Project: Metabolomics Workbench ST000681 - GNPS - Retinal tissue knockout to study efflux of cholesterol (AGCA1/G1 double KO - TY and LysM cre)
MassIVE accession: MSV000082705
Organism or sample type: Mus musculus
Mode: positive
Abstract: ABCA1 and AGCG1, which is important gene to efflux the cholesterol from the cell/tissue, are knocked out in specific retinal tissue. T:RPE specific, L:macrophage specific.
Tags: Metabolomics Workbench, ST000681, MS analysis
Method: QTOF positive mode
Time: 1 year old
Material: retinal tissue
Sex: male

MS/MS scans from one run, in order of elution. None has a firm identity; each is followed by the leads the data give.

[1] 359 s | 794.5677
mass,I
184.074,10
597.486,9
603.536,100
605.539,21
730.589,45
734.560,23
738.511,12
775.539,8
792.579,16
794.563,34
Likely formula C45H80NO8P ([M+H]+, ion C45H81NO8P+). Likely class: Glycerophospholipids. This scan alone may not settle the call.
Assigned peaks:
  184.074 C5H15NO4P+
  603.536 C39H71O4+
  738.511 C41H73NO8P+
  794.563 precursor

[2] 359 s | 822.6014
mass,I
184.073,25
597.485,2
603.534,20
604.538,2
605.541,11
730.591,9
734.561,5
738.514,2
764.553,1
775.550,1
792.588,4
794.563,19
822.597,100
Ion formula probably C47H85NO8P+.
Assigned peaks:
  184.073 C5H15NO4P+
  597.485 C32H70O7P+
  603.534 C39H71O4+
  730.591 C45H81NO4P+
  792.588 C46H83NO7P+
  822.597 precursor

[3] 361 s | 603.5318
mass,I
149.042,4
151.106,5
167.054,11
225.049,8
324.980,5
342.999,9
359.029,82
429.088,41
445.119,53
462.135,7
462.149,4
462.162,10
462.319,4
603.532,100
Likely siloxane background ion.

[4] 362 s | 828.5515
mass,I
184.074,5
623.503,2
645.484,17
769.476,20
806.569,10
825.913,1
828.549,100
Likely formula C46H80NO8P ([M+Na]+, ion C46H80NNaO8P+). Likely class: Glycerophospholipids.
Assigned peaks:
  769.476 C43H71NaO8P+
  828.549 precursor

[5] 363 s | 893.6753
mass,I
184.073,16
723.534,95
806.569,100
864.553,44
Ion formula probably C51H94N2O8P+.
Assigned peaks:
  184.073 C5H15NO4P+
  723.534 C42H76O7P+
  806.569 C46H81NO8P+

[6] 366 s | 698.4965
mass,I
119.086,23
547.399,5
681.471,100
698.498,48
Ion formula probably C42H68NO7+.
Structure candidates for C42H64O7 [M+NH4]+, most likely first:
  CCCCCCCCCCCCCCCCCC(=O)OCC(O)C1OC(c2ccc(C)c(C)c2)OC2COC(c3ccc(C)c(C)c3)OC21 (0.14)
  other (0.86)
Assigned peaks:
  119.086 C9H11+
  547.399 C33H55O6+
  681.471 C42H65O7+
  698.498 precursor

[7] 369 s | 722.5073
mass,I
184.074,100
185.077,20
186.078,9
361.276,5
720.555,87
Ion formula probably C41H73NO7P+.

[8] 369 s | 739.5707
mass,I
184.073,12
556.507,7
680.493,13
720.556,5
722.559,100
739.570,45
Ion formula probably C40H81N2NaO6P+. Much of the strong signal is not assigned to this ion.

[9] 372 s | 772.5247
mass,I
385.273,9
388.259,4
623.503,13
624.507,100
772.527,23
Ion formula probably C45H75NO7P+. Likely class: Glycerophospholipids.

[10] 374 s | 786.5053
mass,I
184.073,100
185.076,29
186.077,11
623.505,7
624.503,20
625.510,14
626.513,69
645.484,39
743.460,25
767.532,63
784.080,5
Ion formula probably C43H74NNaO8P+. Likely class: Glycerophospholipids.
Assigned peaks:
  624.503 C40H66NO4+
  743.460 C41H69NaO8P+

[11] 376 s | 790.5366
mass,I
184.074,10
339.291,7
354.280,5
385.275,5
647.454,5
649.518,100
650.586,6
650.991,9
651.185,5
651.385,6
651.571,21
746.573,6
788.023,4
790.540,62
Ion formula probably C45H77NO8P+.

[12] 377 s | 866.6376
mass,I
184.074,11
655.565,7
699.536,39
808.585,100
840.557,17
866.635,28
Ion formula probably C42H92NO16+. This ion alone may not settle the call. Much of the strong signal is not assigned to this ion.

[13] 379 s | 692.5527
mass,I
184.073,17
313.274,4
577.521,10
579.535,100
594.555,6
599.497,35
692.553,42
Likely inorganic or metal-containing ion.

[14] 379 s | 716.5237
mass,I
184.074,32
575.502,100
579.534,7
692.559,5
Ion formula probably C39H75NO8P+. Likely class: Glycerophospholipids.
Assigned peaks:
  184.074 C5H15NO4P+
  575.502 C37H67O4+
  579.534 C37H71O4+

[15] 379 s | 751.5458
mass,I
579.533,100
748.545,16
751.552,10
Ion formula probably C40H80O10P+.
Assigned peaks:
  579.533 C37H71O4+
  751.552 precursor

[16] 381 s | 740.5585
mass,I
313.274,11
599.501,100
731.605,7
Ion formula probably C42H79NO7P+. This scan alone may not settle the call.

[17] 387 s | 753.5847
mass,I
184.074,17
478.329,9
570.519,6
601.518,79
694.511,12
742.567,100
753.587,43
Ion formula probably C41H83N2NaO6P+. This scan alone may not settle the call.

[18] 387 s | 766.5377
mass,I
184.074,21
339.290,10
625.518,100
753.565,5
Ion formula C43H77NO8P+; adduct and structure open.

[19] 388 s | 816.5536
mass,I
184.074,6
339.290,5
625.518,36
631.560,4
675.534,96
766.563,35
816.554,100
Ion formula C47H79NO8P+; adduct and structure open.

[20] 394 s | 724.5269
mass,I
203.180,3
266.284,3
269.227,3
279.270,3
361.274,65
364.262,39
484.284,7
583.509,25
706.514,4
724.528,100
A weak lead: PE O-36:5, C41H74NO7P, [M+H]+.
Assigned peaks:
  203.180 C15H23+
  266.284 C18H36N+
  269.227 C20H29+
  279.270 C19H35O+
  361.274 C23H37O3+
  364.262 C18H39NO4P+
  484.284 C25H43NO6P+
  583.509 C39H67O3+
  724.528 precursor

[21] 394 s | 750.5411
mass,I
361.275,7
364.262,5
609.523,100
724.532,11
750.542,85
Ion formula C43H77NO7P+; adduct and structure open.

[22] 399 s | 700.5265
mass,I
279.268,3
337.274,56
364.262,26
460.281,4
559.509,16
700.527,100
A weak lead: PE O-34:3, C39H74NO7P, [M+H]+.
Assigned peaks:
  279.268 C19H35O+
  337.274 C21H37O3+
  364.262 C18H39NO4P+
  559.509 C37H67O3+
  700.527 precursor
